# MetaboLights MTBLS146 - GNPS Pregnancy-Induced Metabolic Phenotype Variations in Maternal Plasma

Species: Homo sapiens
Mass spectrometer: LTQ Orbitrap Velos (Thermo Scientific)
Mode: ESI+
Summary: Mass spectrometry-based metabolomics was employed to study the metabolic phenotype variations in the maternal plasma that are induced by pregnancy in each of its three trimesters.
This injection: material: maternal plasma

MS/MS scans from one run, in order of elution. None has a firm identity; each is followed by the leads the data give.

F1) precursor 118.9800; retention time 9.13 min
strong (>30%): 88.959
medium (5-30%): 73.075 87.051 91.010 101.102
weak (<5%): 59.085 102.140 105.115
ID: Likely inorganic or metal-containing ion.

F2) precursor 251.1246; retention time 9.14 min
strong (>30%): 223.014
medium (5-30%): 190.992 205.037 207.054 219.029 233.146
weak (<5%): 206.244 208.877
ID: The ion is C12H20NaO4+. This ion alone may not settle the call. Much of the strong signal is not assigned to this ion.

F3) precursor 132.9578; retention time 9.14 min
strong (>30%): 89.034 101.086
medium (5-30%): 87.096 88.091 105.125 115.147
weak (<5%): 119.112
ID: Likely inorganic or metal-containing ion. A better scan would help confirm this.

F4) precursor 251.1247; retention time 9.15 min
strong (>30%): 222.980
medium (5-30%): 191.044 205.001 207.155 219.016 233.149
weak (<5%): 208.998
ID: Ion formula probably C12H20NaO4+. This ion alone may not settle the call. Much of the strong signal is not assigned to this ion.

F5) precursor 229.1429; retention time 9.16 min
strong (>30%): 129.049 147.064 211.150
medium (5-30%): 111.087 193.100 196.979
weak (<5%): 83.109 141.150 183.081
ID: The ion is C12H21O4+. A better scan would help confirm this. Much of the strong signal is not assigned to this ion.

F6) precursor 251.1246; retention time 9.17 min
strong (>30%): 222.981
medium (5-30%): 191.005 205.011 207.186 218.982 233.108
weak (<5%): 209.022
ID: The ion is C12H20NaO4+. This ion alone may not settle the call. Much of the strong signal is not assigned to this ion.

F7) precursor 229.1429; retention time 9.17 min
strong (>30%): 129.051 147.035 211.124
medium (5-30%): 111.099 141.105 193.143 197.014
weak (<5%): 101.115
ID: Ion formula probably C12H21O4+. A better scan would help confirm this. Much of the strong signal is not assigned to this ion.

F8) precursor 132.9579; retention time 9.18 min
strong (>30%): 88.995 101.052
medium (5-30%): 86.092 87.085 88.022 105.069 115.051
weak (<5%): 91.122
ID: Likely inorganic or metal-containing ion. A better scan would help confirm this.

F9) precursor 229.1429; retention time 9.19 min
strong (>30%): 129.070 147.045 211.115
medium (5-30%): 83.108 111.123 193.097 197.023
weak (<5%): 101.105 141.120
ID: Ion formula probably C12H21O4+. A better scan would help confirm this. Much of the strong signal is not assigned to this ion.

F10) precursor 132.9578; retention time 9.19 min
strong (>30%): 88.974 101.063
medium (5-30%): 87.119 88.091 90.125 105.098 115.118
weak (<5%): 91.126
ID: Likely inorganic or metal-containing ion. A better scan would help confirm this.

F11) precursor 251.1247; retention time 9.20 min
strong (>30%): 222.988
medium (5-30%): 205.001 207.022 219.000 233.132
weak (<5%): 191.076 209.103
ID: Ion formula probably C12H20NaO4+. This ion alone may not settle the call. Much of the strong signal is not assigned to this ion.

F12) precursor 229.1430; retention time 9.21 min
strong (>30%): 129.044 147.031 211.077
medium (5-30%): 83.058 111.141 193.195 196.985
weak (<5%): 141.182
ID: Ion formula probably C12H21O4+. A better scan would help confirm this. Much of the strong signal is not assigned to this ion.

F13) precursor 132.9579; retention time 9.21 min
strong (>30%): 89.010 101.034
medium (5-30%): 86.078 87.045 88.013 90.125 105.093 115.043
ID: Likely inorganic or metal-containing ion. A better scan would help confirm this.

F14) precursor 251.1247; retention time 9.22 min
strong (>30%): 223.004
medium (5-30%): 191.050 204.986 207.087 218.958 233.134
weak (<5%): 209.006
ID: Ion formula probably C12H20NaO4+. This ion alone may not settle the call. Much of the strong signal is not assigned to this ion.

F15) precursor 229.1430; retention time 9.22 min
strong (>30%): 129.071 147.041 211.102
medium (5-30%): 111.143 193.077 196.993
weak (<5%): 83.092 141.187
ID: Ion formula probably C12H21O4+. A better scan would help confirm this. Much of the strong signal is not assigned to this ion.

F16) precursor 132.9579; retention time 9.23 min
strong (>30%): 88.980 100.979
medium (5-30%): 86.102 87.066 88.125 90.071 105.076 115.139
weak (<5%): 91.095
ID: Likely inorganic or metal-containing ion. A better scan would help confirm this.

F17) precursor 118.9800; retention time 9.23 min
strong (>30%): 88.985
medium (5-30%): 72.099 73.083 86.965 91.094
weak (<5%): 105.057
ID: Likely inorganic or metal-containing ion. A better scan would help confirm this.

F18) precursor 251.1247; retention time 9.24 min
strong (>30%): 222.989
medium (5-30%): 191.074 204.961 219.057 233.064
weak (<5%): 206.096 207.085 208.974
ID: Ion formula probably C12H20NaO4+. This ion alone may not settle the call. Much of the strong signal is not assigned to this ion.

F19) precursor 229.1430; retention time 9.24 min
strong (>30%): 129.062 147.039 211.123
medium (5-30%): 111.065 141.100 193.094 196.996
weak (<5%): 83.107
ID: Ion formula probably C12H21O4+. A better scan would help confirm this. Much of the strong signal is not assigned to this ion.
